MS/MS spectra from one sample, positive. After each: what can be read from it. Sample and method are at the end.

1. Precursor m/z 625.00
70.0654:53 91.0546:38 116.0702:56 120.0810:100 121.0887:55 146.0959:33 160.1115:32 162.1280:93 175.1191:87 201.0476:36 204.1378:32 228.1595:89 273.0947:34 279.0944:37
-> Likely inorganic or metal-containing ion. A better scan would help confirm this. Elutes at 2.6 min.

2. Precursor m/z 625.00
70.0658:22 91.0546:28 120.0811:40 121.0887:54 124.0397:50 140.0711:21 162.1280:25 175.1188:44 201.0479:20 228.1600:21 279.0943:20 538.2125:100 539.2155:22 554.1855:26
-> Likely inorganic or metal-containing ion. A better scan would help confirm this. Elutes at 2.5 min.

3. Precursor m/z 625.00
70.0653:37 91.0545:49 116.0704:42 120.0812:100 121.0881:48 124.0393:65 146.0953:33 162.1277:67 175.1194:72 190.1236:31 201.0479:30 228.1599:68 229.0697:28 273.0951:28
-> Likely inorganic or metal-containing ion. A better scan would help confirm this. Elutes at 2.6 min.

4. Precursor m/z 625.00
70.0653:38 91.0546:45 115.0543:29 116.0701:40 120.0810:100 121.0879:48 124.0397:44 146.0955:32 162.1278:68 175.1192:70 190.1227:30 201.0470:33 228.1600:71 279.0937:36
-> Likely inorganic or metal-containing ion. A better scan would help confirm this. Elutes at 2.6 min.

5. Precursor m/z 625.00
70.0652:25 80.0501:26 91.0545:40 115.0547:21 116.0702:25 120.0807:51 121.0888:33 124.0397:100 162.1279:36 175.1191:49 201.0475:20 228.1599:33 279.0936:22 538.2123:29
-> Likely inorganic or metal-containing ion. A better scan would help confirm this. Elutes at 2.6 min.

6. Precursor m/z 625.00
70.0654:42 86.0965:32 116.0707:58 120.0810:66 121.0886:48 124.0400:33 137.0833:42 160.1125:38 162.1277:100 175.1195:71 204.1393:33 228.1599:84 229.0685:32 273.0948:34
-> Likely inorganic or metal-containing ion. A better scan would help confirm this. Elutes at 2.6 min.

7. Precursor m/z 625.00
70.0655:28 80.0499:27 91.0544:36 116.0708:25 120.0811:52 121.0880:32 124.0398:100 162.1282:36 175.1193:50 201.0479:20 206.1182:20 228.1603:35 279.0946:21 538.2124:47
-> Likely inorganic or metal-containing ion. A better scan would help confirm this. Elutes at 2.6 min.

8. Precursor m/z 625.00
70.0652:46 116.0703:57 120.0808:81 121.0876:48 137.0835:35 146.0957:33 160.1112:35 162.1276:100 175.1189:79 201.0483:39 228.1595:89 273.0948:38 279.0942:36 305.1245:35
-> Likely inorganic or metal-containing ion. A better scan would help confirm this. Elutes at 2.6 min.

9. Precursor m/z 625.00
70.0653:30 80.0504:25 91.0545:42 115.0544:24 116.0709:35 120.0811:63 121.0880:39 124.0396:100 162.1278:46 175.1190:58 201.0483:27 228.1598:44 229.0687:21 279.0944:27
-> Likely inorganic or metal-containing ion. A better scan would help confirm this. Elutes at 2.6 min.

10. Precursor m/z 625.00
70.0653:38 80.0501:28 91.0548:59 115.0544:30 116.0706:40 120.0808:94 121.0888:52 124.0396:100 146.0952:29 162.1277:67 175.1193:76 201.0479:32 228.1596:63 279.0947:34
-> Likely inorganic or metal-containing ion. A better scan would help confirm this. Elutes at 2.6 min.

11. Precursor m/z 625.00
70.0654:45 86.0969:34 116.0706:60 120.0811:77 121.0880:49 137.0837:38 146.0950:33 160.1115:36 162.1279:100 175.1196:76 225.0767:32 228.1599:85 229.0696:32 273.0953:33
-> Likely inorganic or metal-containing ion. A better scan would help confirm this. Elutes at 2.6 min.

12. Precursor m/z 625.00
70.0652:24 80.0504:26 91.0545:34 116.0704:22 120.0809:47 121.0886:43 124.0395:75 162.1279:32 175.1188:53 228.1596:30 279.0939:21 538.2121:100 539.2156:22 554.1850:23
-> Likely inorganic or metal-containing ion. A better scan would help confirm this. Elutes at 2.6 min.

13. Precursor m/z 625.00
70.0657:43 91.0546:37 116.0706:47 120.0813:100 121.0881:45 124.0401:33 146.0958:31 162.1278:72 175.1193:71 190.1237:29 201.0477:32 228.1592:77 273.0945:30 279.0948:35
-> Likely inorganic or metal-containing ion. A better scan would help confirm this. Elutes at 2.6 min.

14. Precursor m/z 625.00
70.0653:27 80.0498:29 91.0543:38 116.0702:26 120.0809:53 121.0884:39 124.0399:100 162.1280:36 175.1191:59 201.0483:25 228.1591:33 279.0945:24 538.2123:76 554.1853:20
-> Likely inorganic or metal-containing ion. A better scan would help confirm this. Elutes at 2.6 min.

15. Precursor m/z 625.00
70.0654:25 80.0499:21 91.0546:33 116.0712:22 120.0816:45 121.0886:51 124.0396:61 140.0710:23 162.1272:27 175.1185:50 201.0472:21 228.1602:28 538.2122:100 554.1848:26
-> Likely inorganic or metal-containing ion. A better scan would help confirm this. Elutes at 2.5 min.

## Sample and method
Source given for the study: cover crops
Setting: hydroponic
Material: root exudate
Method: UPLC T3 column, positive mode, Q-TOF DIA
Project: CoverCrop RootExudates LCMS/MS DIA
